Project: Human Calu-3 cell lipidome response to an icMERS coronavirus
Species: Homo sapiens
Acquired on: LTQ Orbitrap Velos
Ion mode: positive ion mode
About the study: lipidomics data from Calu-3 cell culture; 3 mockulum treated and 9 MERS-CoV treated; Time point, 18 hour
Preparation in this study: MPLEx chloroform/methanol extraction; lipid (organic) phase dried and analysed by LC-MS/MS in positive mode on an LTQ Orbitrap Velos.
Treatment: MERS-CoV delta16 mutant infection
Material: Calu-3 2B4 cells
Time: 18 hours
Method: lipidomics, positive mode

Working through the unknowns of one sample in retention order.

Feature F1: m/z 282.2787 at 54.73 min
282.2792,100 <C18H36NO+ precursor>
247.2422,35 <C18H31+ (H2O + NH3 lost)>
265.2525,31 <C18H33O+ (NH3 lost)>
97.1009,14 <C7H13+ (C11H23NO lost)>
135.1169,12 <C10H15+ (C8H21NO lost)>
114.0912,11 <C6H12NO+ (C12H24 lost)>
111.1167,11 <C8H15+ (C10H21NO lost)>
149.1325,10 <C11H17+ (C7H19NO lost)>
95.0852,8 <C7H11+ (C11H25NO lost)>
128.1069,8 <C7H14NO+ (C11H22 lost)>
121.1011,7 <C9H13+ (C9H23NO lost)>
109.1010,7 <C8H13+ (C10H23NO lost)>
163.1481,7
142.1227,7 <C8H16NO+ (C10H20 lost)>
100.0755,6 <C5H10NO+ (C13H26 lost)>
125.0960,5 <C8H13O+ (C10H23N lost)>
156.1383,5 <C9H18NO+ (C9H18 lost)>
139.1118,5 <C9H15O+ (C9H21N lost)>
111.0802,5 <C7H11O+ (C11H25N lost)>
177.1639,5
123.1168,4 <C9H15+ (C9H21NO lost)>
184.1696,4 <C11H22NO+ (C7H14 lost)>
191.1795,4
170.1540,4 <C10H20NO+ (C8H16 lost)>
97.0646,3 <C6H9O+ (C12H27N lost)>
226.2170,3 <C14H28NO+ (C4H8 lost)>
137.1325,3 <C10H17+ (C8H19NO lost)>
153.1274,3 <C10H17O+ (C8H19N lost)>
212.2013,3 <C13H26NO+ (C5H10 lost)>
125.1324,3 <C9H17+ (C9H19NO lost)>
198.1852,3 <C12H24NO+ (C6H12 lost)>
151.1482,3 <C11H19+ (C7H17NO lost)>
107.0854,3 <C8H11+ (C10H25NO lost)>
165.1638,3 <C12H21+ (C6H15NO lost)>
167.1431,2 <C11H19O+ (C7H17N lost)>
181.1588,2 <C12H21O+ (C6H15N lost)>
Interpretation: Tentatively the lipid FA 18:1 amide (C18H35NO, [M+H]+). Confidence 0.61.

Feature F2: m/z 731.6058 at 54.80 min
184.0165,100 <C7H7NO3P+>
266.2704,14
713.6832,12
267.2382,5
731.6036,4 <C41H84N2O6P+ precursor>
Interpretation: Ion formula probably C41H84N2O6P+. This scan alone may not settle the call. Confidence 0.89.

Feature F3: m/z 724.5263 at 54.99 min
364.2829,100 <C22H38NO3+>
361.2937,33
706.6280,13
390.3151,4 <C28H40N+>
Interpretation: Ion formula probably C41H75NO7P+. This scan alone may not settle the call. Confidence 0.69.

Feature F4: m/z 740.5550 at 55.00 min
681.4824,100 <C37H71NaO7P+ (C3H9N lost)>
535.5083,29 <C35H67O3+>
740.5565,27 <C40H80NNaO7P+ precursor>
146.9818,17 <C2H5NaO4P+>
557.4905,14
Interpretation: Tentatively the lipid PC O-32:1 (C40H80NO7P, [M+Na]+). Confidence 0.55.

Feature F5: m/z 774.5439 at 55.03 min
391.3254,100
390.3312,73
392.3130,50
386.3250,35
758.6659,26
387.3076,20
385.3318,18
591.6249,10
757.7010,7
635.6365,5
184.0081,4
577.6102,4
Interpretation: The ion is C45H77NO7P+. This scan alone may not settle the call.

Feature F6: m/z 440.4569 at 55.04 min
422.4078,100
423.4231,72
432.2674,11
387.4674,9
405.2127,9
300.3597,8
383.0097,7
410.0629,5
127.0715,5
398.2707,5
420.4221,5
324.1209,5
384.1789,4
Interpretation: Ion formula probably C27H58N3O+. This scan alone may not settle the call. Some main peaks are unassigned, so the spectrum may be mixed.

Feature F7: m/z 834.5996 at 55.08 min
183.9914,100 <C7H5O4P+•>
775.6224,43
747.6060,23 <C46H84O5P+ (C2HNO3 lost)>
649.5803,15 <C44H75NO2+•>
774.5817,12 <C46H81NO6P+ (C2H4O2 lost)>
651.6641,8
Interpretation: Ion formula probably C48H85NO8P+. This scan alone may not settle the call. Confidence 0.69.

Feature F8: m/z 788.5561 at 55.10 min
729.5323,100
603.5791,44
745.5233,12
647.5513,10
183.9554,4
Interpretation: Ion formula probably C44H80NNaO7P+. This scan alone may not settle the call. Some main peaks are unassigned, so the spectrum may be mixed.

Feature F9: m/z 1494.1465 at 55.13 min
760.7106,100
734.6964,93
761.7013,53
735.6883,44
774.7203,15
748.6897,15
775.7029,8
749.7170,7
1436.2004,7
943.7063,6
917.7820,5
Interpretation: Ion formula probably C80H164N2NaO16P2+. This ion alone may not settle the call. Some main peaks are unassigned, so the spectrum may be mixed.

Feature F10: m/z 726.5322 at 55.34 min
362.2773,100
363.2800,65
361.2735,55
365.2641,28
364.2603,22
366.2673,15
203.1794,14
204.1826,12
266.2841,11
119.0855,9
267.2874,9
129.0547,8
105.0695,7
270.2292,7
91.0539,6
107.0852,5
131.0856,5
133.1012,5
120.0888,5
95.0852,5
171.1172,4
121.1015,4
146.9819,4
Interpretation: Ion formula probably C41H75NO7P+. The selected precursor is its M+2 isotope peak. Confidence 0.78.

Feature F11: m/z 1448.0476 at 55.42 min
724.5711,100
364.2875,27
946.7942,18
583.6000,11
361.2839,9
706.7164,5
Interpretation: Ion formula probably C82H149N2O14P2+. This ion alone may not settle the call. Some main peaks are unassigned, so the spectrum may be mixed.

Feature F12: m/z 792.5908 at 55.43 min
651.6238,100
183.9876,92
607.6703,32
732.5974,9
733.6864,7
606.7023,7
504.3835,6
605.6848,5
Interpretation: Ion formula probably C46H83NO7P+. This scan alone may not settle the call.

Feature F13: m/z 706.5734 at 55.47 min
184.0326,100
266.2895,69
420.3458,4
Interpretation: Ion formula probably C39H81NO7P+. This scan alone may not settle the call.

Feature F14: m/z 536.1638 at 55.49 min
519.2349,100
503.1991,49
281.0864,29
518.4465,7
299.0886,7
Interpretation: Reads as siloxane background ion. This scan alone may not settle the call. Confidence 0.93.

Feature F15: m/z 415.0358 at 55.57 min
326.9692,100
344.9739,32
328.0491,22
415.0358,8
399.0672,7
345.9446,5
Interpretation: Reads as inorganic or metal-containing ion. This scan alone may not settle the call. Confidence 0.78.

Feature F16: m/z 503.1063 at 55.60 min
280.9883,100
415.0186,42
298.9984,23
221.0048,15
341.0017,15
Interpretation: Reads as siloxane background ion. This scan alone may not settle the call. Confidence 0.93.
